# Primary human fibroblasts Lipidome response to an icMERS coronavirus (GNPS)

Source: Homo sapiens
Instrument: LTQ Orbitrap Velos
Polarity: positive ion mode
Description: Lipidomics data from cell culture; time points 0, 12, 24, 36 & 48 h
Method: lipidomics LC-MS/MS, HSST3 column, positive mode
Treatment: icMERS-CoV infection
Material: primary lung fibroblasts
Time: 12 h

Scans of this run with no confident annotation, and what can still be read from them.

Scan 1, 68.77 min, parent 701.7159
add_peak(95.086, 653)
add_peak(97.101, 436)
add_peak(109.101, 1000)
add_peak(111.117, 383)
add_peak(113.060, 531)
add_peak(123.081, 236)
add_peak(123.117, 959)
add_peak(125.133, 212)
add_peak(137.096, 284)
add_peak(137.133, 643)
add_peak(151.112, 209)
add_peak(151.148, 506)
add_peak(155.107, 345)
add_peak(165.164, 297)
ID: Candidate ion formulas, none certain: C48H93O2+ 0.55. Under C48H93O2+: main product ions: 165.164 C12H21+, 155.107 C9H15O2+, 151.148 C11H19+, 151.112 C10H15O+, 137.133 C10H17+, 137.096 C9H13O+, 125.133 C9H17+, 123.117 C9H15+, 123.081 C8H11O+, 113.060 C6H9O2+, 111.117 C8H15+, 109.101 C8H13+, 97.101 C7H13+, 95.086 C7H11+. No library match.

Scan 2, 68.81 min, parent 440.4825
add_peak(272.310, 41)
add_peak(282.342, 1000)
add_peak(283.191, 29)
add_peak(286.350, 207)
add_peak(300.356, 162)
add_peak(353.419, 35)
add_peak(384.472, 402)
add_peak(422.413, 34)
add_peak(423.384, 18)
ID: The ion is C29H62NO+. A better scan would help confirm this. Much of the strong signal is not assigned to this ion.

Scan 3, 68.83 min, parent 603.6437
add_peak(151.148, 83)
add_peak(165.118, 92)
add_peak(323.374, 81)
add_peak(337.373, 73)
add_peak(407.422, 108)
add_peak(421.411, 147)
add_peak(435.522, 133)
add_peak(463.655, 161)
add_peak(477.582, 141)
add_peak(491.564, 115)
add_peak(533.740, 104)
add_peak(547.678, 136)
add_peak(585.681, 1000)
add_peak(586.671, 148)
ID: Best ion formula, uncertain: C42H83O+. A better scan would help confirm this. Much of the strong signal is not assigned to this ion.

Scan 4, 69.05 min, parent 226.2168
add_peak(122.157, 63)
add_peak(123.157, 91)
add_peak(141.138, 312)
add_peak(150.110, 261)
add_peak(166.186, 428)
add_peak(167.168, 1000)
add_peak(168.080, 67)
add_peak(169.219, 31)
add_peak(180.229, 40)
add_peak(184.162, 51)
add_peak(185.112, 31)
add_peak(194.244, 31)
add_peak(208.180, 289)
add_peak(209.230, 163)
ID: Best ion formula, uncertain: C14H28NO+. A better scan would help confirm this. Much of the strong signal is not assigned to this ion.

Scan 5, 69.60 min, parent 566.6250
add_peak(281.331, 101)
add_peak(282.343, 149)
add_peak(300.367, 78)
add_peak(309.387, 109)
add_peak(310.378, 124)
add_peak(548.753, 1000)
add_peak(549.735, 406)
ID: The ion is C38H80NO+. A better scan would help confirm this.

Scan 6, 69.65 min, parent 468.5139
add_peak(254.284, 24)
add_peak(268.300, 19)
add_peak(272.295, 1000) "C17H38NO+"
add_peak(282.316, 356) "C19H40N+"
add_peak(300.326, 241) "C19H42NO+"
add_peak(310.347, 17)
add_peak(324.362, 17)
add_peak(338.378, 689) "C23H48N+"
add_peak(339.387, 25)
add_peak(340.394, 309) "C23H50N+"
add_peak(356.389, 878) "C23H50NO+"
add_peak(412.452, 79) "C27H58NO+"
add_peak(424.488, 33)
add_peak(468.514, 481) "C31H66NO+ (precursor)"
ID: Best ion formula, uncertain: C31H66NO+. Confidence 0.89.

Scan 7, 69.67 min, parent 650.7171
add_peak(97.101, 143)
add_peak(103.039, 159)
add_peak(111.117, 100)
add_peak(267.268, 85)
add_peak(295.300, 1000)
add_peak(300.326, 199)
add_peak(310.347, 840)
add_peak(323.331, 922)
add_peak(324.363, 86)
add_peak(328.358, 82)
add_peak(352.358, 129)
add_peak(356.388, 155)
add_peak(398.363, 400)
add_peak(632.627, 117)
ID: By mass alone: 111.117 C8H15+, 103.039 C4H7O3+, 97.101 C7H13+. Candidate ion formulas, none certain: C44H92NO+ 0.16. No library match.

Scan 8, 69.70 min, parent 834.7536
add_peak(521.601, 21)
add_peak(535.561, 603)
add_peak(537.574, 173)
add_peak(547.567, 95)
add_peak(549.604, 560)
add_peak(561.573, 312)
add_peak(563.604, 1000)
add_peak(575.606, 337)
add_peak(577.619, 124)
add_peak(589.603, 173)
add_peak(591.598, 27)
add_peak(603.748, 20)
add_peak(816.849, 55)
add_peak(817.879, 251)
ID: The ion is C52H100NO6+. A better scan would help confirm this.

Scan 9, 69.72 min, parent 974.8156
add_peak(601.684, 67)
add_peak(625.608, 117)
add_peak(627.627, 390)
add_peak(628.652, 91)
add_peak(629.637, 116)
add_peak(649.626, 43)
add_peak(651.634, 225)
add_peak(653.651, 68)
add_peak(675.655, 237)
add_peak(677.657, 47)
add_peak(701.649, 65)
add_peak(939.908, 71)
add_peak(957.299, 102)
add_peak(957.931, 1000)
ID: Best ion formula, uncertain: C63H108NO6+. Much of the strong signal is not assigned to this ion.

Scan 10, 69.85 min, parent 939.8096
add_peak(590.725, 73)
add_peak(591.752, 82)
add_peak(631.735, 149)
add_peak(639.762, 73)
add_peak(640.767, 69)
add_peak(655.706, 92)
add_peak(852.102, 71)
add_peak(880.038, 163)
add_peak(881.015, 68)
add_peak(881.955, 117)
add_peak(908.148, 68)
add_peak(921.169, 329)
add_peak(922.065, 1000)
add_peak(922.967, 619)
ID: Best ion formula, uncertain: C59H107N2O6+. This ion alone may not settle the call.

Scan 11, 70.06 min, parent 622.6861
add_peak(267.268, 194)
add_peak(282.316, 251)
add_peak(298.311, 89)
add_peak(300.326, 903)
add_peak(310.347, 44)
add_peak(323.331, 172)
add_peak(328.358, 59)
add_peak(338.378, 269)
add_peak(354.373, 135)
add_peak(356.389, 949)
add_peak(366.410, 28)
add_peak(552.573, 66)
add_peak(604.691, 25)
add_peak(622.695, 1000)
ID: Candidate ion formulas, none certain: C42H88NO+ 0.56. Under C42H88NO+: fragment formulas: 356.389 C23H50NO+, 354.373 C23H48NO+, 338.378 C23H48N+, 328.358 C21H46NO+, 323.331 C22H43O+, 310.347 C21H44N+, 300.326 C19H42NO+, 298.311 C19H40NO+, 282.316 C19H40N+, 267.268 C18H35O+. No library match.

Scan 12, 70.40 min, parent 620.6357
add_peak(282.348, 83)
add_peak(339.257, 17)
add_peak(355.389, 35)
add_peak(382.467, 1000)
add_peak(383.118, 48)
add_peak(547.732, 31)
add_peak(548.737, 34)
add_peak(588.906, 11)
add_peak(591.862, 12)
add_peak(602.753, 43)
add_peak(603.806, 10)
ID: The ion is C41H82NO2+. A better scan would help confirm this. Much of the strong signal is not assigned to this ion.

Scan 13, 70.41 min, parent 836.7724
add_peak(509.578, 42)
add_peak(523.602, 39)
add_peak(535.617, 64) "C38H79+"
add_peak(537.607, 818)
add_peak(538.321, 33)
add_peak(549.598, 353) "C38H77O+"
add_peak(551.603, 323)
add_peak(563.601, 1000)
add_peak(564.587, 22)
add_peak(565.619, 470)
add_peak(577.600, 563)
add_peak(578.299, 21)
add_peak(591.620, 165)
add_peak(819.859, 145)
ID: The ion is C52H102NO6+. Class: Glycerolipids. A better scan would help confirm this. Confidence 0.98.

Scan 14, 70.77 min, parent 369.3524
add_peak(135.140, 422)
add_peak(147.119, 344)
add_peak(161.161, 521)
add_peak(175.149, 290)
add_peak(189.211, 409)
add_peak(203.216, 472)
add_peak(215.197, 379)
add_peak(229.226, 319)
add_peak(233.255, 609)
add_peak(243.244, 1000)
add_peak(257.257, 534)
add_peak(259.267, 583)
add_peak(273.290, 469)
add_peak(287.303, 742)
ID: The ion is C27H45+. A better scan would help confirm this. Much of the strong signal is not assigned to this ion.

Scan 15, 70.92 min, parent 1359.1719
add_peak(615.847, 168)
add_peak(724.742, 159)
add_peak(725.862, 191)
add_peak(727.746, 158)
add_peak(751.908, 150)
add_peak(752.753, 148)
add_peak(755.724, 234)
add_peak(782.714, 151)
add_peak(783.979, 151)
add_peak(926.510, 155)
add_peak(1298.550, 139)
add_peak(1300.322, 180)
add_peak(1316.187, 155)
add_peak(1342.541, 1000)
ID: Best ion formula, uncertain: C94H152NO4+. This ion alone may not settle the call. Much of the strong signal is not assigned to this ion.

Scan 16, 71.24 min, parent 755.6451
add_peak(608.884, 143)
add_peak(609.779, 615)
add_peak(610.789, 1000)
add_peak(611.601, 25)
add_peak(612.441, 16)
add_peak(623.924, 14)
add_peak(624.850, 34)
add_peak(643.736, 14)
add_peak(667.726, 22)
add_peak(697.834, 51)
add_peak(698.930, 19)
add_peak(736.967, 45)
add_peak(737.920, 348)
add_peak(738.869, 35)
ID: Best ion formula, uncertain: C51H83N2O2+. This ion alone may not settle the call. Much of the strong signal is not assigned to this ion.

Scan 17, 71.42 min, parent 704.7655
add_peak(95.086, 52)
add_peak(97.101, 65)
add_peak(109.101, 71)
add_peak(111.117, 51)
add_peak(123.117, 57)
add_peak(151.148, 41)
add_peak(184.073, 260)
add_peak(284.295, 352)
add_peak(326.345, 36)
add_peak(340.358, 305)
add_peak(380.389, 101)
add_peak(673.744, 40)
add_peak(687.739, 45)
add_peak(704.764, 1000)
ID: Neutral losses: NH3 to 687.739. By mass alone: 123.117 C9H15+, 111.117 C8H15+, 109.101 C8H13+, 97.101 C7H13+, 95.086 C7H11+. No confident formula. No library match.

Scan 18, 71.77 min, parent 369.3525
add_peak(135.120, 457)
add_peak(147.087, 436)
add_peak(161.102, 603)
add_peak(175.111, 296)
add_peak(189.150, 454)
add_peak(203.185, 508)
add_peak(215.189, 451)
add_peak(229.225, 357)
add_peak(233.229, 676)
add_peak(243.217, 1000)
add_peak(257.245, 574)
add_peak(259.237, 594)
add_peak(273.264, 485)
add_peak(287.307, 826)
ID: The ion is C27H45+. A better scan would help confirm this. Much of the strong signal is not assigned to this ion.

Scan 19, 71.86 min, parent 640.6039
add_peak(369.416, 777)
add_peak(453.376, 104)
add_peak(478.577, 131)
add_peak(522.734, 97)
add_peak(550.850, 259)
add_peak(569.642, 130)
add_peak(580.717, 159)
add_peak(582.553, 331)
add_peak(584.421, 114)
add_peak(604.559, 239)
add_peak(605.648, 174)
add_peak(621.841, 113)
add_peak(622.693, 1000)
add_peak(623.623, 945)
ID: Best ion formula, uncertain: C43H78NO2+. A better scan would help confirm this.

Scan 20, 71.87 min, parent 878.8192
add_peak(523.666, 18)
add_peak(549.602, 41) "C38H77O+"
add_peak(551.634, 56)
add_peak(577.655, 1000)
add_peak(578.660, 61)
add_peak(579.659, 913)
add_peak(580.745, 20)
add_peak(604.817, 21)
add_peak(605.700, 637) "C43H89+"
add_peak(607.674, 205) "C42H87O+"
add_peak(633.706, 42)
add_peak(635.723, 23)
add_peak(861.143, 31)
add_peak(861.967, 119)
ID: The ion is C55H108NO6+. Class: Glycerolipids. A better scan would help confirm this. Confidence 0.98.

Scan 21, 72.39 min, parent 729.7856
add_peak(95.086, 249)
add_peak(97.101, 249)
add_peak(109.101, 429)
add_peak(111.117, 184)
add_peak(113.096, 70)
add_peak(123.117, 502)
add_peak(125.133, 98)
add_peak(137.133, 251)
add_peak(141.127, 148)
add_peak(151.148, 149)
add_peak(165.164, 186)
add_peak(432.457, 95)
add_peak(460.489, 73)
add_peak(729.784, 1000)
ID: Candidate ion formulas, none certain: C51H101O+ 0.75. The first would be C51H100O as [M+H]+. Under C51H101O+: assigned ions: 165.164 C12H21+, 151.148 C11H19+, 141.127 C9H17O+, 137.133 C10H17+, 125.133 C9H17+, 123.117 C9H15+, 113.096 C7H13O+, 111.117 C8H15+, 109.101 C8H13+, 97.101 C7H13+, 95.086 C7H11+. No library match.

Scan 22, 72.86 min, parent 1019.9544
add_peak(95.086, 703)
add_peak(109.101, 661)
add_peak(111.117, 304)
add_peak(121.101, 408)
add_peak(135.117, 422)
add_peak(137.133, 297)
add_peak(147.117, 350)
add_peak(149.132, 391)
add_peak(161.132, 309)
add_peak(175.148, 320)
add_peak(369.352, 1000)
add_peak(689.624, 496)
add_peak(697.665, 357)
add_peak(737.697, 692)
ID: By mass alone: 137.133 C10H17+, 135.117 C10H15+, 121.101 C9H13+, 111.117 C8H15+, 95.086 C7H11+. No confident formula. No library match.

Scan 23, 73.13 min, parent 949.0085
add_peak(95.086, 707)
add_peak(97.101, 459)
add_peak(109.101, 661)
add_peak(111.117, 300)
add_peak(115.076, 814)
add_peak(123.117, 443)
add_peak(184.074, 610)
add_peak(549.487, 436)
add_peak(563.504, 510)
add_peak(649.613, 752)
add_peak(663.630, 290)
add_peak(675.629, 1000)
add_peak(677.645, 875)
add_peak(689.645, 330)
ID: By mass alone: 123.117 C9H15+, 111.117 C8H15+, 109.101 C8H13+, 97.101 C7H13+, 95.086 C7H11+. No confident formula. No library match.

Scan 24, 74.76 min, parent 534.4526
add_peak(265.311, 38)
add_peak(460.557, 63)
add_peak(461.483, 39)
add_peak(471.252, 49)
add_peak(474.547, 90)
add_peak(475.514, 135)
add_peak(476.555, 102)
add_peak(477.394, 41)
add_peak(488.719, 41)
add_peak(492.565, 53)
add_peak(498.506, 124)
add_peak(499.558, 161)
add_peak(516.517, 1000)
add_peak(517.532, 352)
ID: Best ion formula, uncertain: C33H60NO4+. A better scan would help confirm this.

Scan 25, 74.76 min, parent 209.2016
add_peak(100.112, 130) "C6H14N+"
add_peak(110.097, 7) "C7H12N+"
add_peak(124.112, 6) "C8H14N+"
add_peak(139.123, 40) "C8H15N2+"
add_peak(152.144, 8) "C10H18N+"
add_peak(153.139, 17) "C9H17N2+"
add_peak(166.159, 7) "C11H20N+"
add_peak(182.191, 68) "C12H24N+"
add_peak(209.201, 1000) "C13H25N2+ (precursor)"
ID: Likely formula C13H24N2 ([M+H]+, ion C13H25N2+). Confidence 0.82.

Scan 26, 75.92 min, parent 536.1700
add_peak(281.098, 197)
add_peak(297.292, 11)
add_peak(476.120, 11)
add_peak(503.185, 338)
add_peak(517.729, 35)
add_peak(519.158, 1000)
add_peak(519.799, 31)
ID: Likely siloxane background ion. A better scan would help confirm this. Confidence 0.93.

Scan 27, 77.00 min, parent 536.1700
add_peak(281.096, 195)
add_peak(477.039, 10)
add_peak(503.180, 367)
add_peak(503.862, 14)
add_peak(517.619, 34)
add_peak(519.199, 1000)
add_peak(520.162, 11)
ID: Likely siloxane background ion. A better scan would help confirm this. Confidence 0.93.

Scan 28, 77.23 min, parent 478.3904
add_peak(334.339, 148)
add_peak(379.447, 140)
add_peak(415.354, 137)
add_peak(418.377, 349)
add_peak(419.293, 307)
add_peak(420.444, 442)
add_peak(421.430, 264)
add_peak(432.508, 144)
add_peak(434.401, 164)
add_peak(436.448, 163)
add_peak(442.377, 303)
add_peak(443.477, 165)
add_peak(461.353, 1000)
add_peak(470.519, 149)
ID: Best ion formula, uncertain: C29H52NO4+. A better scan would help confirm this.

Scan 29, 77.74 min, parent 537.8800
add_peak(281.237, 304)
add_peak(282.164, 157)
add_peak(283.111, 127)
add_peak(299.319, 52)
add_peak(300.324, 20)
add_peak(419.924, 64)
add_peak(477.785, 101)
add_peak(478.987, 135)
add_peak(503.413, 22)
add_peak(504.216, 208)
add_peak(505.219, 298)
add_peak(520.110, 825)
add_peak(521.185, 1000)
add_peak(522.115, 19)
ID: Likely inorganic or metal-containing ion. A better scan would help confirm this. Confidence 0.78.
